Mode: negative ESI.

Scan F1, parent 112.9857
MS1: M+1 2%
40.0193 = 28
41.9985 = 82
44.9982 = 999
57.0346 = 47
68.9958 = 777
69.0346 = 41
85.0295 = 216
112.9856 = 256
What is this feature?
Ion formula C2F3O2-; adduct and structure open. Observed at 5.3 min. Collision energy 30.

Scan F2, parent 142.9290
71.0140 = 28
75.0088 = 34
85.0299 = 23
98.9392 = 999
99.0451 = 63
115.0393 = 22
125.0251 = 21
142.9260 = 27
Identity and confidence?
Likely inorganic or metal-containing ion. Confidence 0.80. Observed at 5.2 min. Collision energy 30.

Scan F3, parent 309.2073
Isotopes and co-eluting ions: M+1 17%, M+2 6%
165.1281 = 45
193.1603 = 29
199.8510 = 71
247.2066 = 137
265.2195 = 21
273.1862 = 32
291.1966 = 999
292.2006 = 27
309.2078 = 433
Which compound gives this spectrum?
Tentatively the lipid FA 18:3;O2 (C18H30O4, [M-H]-). Confidence 0.50. Observed at 5.3 min. Collision energy 30.
Annotated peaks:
- m/z 309.2078 C18H29O4- precursor
- m/z 291.1966 C18H27O3- loss of H2O
- m/z 247.2066 C17H27O- loss of CH2O3
- m/z 165.1281 C11H17O-

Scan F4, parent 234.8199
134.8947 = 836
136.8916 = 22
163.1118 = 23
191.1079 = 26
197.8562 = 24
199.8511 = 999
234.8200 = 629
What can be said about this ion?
Likely inorganic or metal-containing ion. Confidence 0.80. Observed at 5.2 min. Collision energy 30.

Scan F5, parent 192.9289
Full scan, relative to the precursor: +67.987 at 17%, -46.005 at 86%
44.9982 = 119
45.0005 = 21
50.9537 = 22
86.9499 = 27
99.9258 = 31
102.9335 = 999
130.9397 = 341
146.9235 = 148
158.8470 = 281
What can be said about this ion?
Likely inorganic or metal-containing ion. Confidence 0.80. Observed at 5.4 min. Collision energy 30.

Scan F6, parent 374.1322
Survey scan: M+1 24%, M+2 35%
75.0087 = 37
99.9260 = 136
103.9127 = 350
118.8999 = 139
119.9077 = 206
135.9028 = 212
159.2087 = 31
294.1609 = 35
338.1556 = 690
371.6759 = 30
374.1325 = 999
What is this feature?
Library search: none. No formula scored well. Losses from the precursor: HCl to 338.1556. Low-mass fragments fit 75.0087 C2H3O3-. Observed at 5.4 min. Collision energy 30.

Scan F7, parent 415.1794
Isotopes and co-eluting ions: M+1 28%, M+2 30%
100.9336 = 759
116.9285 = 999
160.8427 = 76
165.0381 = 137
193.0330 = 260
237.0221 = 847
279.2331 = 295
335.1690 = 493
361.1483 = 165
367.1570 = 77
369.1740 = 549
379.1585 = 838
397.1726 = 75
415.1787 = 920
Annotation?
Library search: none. No formula scored well. Losses from the precursor: 2 H2O to 379.1585, CH2O2 to 369.1740, 3 H2O to 361.1483. Observed at 5.5 min. Collision energy 30.

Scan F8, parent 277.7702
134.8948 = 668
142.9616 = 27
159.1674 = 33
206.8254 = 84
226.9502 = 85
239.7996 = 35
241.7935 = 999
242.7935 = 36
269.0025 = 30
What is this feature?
Likely inorganic or metal-containing ion. Confidence 0.80. Observed at 5.4 min. Collision energy 30.

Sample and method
Organism or sample type: Lacticaseibacillus casei
Instrument: Thermo Orbitrap Exploris 120
Study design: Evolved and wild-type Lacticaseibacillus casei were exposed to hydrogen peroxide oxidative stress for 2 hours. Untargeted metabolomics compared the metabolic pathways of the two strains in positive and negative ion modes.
This injection: time: 2 hours; material: bacterial cells; genotype: wild type; dose: 1.5 mM; method: negative ion mode, reversed phase; medium: MRS; treatment: hydrogen peroxide oxidative stress
Title: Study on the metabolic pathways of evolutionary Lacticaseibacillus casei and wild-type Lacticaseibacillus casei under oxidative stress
